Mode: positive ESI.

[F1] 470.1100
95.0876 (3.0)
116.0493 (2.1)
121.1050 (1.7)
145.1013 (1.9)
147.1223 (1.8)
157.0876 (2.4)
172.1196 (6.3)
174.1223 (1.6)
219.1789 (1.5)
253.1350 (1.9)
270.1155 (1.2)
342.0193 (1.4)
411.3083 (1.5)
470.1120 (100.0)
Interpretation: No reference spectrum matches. No formula scored well. Small ions: 157.0876 C8H13O3+. Elutes at 12.5 min.

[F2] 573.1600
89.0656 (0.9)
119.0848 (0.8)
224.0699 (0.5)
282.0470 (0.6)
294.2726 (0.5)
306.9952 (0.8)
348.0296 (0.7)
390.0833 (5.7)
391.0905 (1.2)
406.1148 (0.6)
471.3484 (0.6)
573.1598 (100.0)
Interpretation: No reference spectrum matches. Formula candidates: C23H29N2O15+ (score 0.09, explains 69%). Elutes at 12.9 min.

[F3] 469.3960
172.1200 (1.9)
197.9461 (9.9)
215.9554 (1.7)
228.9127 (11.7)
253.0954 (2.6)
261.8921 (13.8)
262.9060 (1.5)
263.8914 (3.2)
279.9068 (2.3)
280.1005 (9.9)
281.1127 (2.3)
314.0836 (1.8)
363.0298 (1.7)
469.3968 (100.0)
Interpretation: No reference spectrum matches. No formula scored well. Small ions: 172.1200 C6H14N5O+. Elutes at 13.8 min.

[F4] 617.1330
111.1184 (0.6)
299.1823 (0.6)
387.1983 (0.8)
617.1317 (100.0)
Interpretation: Best ion formula, uncertain: C38H27Cl2O4+. Elutes at 14.0 min.

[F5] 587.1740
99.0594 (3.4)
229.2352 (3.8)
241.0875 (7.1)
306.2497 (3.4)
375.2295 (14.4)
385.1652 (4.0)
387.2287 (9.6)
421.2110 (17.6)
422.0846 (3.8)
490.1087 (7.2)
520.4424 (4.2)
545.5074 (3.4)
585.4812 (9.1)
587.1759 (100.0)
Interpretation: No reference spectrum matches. No formula scored well. Elutes at 14.6 min.

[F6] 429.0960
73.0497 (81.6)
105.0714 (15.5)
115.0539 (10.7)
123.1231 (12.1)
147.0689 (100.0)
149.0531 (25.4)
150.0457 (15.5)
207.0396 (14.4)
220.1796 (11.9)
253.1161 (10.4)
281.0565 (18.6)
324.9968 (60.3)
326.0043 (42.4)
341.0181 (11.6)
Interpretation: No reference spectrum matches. No formula scored well. Elutes at 15.0 min.

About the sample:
Sample origin: Bacillus velezensis and Rhizoctonia solani
Instrument: Xevo G2 Q-Tof
Preparation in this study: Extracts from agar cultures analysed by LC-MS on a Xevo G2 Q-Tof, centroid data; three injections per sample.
Treatment: co-culture with R. solani
Setting: interaction zone
Data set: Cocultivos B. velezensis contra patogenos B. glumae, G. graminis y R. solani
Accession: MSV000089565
